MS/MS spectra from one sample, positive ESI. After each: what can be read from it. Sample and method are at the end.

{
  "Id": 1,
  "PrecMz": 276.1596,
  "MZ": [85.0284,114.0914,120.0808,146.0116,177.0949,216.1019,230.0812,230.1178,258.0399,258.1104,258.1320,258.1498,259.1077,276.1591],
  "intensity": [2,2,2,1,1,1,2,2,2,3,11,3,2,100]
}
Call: Composition C16H22NO3+; not identified further. A better scan would help confirm this. Elutes at 7.5 min.

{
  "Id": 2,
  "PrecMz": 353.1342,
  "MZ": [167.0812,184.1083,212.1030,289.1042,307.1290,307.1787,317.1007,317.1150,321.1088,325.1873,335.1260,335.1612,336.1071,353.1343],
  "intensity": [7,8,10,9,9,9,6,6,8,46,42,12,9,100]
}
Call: Best ion formula, uncertain: C16H21N2O7+. A better scan would help confirm this. Elutes at 7.5 min.

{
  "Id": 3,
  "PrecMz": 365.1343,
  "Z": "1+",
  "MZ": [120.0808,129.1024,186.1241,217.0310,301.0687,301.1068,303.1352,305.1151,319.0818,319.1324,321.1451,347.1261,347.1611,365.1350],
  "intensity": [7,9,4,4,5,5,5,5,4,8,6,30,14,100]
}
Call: Best ion formula, uncertain: C17H21N2O7+. A better scan would help confirm this. Elutes at 7.5 min.

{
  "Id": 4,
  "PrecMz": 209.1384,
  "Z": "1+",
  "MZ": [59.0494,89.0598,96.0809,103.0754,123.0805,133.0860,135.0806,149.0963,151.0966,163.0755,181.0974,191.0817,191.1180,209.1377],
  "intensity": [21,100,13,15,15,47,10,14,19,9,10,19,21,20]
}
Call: Low-mass fragments fit 151.0966 C6H15O4+, 133.0860 C6H13O3+, 103.0754 C5H11O2+, 96.0809 C6H10N+, 89.0598 C4H9O2+, 59.0494 C3H7O+. Formula: undetermined. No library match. Elutes at 7.6 min.

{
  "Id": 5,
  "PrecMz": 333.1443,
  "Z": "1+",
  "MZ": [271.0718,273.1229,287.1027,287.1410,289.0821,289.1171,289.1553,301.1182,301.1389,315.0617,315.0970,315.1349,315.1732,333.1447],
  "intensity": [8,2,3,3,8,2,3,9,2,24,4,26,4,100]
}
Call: C17H21N2O5+; most likely C17H20N2O5 as [M+H]+. No structure assigned. Elutes at 7.6 min.
Peaks: 333.1447 precursor; 315.1349 C17H19N2O4+ (loss of H2O); 301.1182 C16H17N2O4+ (loss of CH4O); 289.1553 C16H21N2O3+ (loss of CO2); 289.0821 C14H13N2O5+ (loss of C3H8); 287.1027 C15H15N2O4+ (loss of C2H6O); 273.1229 C15H17N2O3+ (loss of C2H4O2); 271.0718 C14H11N2O4+ (loss of C3H10O)

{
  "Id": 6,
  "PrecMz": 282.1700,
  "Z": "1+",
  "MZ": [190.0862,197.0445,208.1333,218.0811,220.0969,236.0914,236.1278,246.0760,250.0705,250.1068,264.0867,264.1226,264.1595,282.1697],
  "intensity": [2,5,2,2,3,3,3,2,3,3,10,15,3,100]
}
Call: Best ion formula, uncertain: C15H24NO4+. Elutes at 7.6 min.

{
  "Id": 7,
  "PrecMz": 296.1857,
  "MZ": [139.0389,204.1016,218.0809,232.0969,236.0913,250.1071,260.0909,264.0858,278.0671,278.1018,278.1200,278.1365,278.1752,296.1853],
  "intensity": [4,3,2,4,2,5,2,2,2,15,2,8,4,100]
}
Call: Best ion formula, uncertain: C16H26NO4+. This ion alone may not settle the call. Elutes at 7.6 min.

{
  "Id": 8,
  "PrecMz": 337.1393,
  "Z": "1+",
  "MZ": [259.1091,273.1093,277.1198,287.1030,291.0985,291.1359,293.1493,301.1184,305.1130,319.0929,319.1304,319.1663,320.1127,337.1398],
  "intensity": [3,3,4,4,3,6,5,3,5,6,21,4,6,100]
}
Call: Best ion formula, uncertain: C16H21N2O6+. Elutes at 7.6 min.

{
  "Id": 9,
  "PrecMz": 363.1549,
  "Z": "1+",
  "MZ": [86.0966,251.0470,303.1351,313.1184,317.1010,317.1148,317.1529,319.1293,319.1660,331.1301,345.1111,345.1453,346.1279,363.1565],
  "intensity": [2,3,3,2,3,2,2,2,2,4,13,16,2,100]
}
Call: Best ion formula, uncertain: C18H23N2O6+. Elutes at 7.6 min.
Peaks: 363.1565 precursor; 346.1279 C18H20NO6+ (loss of NH3); 345.1453 C18H21N2O5+ (loss of H2O); 319.1660 C17H23N2O4+ (loss of CO2); 319.1293 C16H19N2O5+ (loss of C2H4O); 313.1184 C17H17N2O4+ (loss of CH6O2); 303.1351 C16H19N2O4+ (loss of C2H4O2); 86.0966 C5H12N+

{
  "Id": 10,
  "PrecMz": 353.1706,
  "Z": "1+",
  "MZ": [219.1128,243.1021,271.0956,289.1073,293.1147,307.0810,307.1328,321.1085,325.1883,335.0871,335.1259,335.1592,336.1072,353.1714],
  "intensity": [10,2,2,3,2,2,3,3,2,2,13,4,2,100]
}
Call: Best ion formula, uncertain: C17H25N2O6+. This ion alone may not settle the call. Elutes at 7.6 min.

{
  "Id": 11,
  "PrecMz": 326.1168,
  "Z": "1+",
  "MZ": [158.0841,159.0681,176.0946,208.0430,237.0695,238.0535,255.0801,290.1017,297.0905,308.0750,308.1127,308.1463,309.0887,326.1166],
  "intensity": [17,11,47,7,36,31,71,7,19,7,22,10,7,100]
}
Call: C14H20N3O4S+; most likely C14H19N3O4S as [M+H]+. No structure assigned. Elutes at 7.6 min.
Peaks: 326.1166 precursor; 297.0905 C13H17N2O4S+ (loss of CH3N); 255.0801 C11H15N2O3S+ (loss of C3H5NO); 238.0535 C11H12NO3S+ (loss of C3H8N2O); 237.0695 C11H13N2O2S+ (loss of C3H7NO2); 208.0430 C10H10NO2S+; 176.0946 C10H12N2O+•; 159.0681 C10H9NO+•; 158.0841 C10H10N2+•

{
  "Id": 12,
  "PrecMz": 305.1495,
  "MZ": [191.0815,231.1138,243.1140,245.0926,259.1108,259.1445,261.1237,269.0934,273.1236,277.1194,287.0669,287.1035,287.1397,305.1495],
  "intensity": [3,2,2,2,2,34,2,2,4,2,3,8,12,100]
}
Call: C16H21N2O4+; most likely C16H20N2O4 as [M+H]+. No structure assigned. Elutes at 7.6 min.
Peaks: 305.1495 precursor; 287.1397 C16H19N2O3+ (loss of H2O); 277.1194 C14H17N2O4+ (loss of C2H4); 273.1236 C15H17N2O3+ (loss of CH4O); 261.1237 C14H17N2O3+ (loss of C2H4O); 259.1445 C15H19N2O2+ (loss of CH2O2); 245.0926 C13H13N2O3+ (loss of C3H8O); 243.1140 C14H15N2O2+ (loss of C2H6O2); 231.1138 C13H15N2O2+ (loss of C3H6O2); 191.0815 C10H11N2O2+

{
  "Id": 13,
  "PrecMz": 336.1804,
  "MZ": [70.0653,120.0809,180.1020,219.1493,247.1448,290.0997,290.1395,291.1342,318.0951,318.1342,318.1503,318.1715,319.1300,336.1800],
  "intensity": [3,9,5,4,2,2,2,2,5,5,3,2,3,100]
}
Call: Best ion formula, uncertain: C18H26NO5+. This spectrum alone may not be enough to confirm it. Elutes at 7.7 min.

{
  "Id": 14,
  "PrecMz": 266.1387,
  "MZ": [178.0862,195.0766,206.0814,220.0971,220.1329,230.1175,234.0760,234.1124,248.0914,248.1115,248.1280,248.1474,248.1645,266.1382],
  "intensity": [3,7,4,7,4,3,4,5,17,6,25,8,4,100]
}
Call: Likely calcium adduct ion: CaC11H25NO2Na+. Elutes at 7.7 min.

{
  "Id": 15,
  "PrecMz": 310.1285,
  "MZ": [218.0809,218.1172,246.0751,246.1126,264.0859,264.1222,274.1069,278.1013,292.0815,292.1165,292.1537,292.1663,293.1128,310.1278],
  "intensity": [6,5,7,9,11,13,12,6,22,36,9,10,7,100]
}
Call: C15H20NO6+; most likely C15H19NO6 as [M+H]+. No structure assigned. Elutes at 7.7 min.

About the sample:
Source given for the study: environmental samples
Study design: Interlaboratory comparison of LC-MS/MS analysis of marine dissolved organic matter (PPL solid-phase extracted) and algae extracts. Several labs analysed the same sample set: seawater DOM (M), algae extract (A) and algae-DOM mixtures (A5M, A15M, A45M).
This injection: method: laboratory 24; extract: PPL solid-phase extraction; material: algae extract 5% in marine DOM
Dataset: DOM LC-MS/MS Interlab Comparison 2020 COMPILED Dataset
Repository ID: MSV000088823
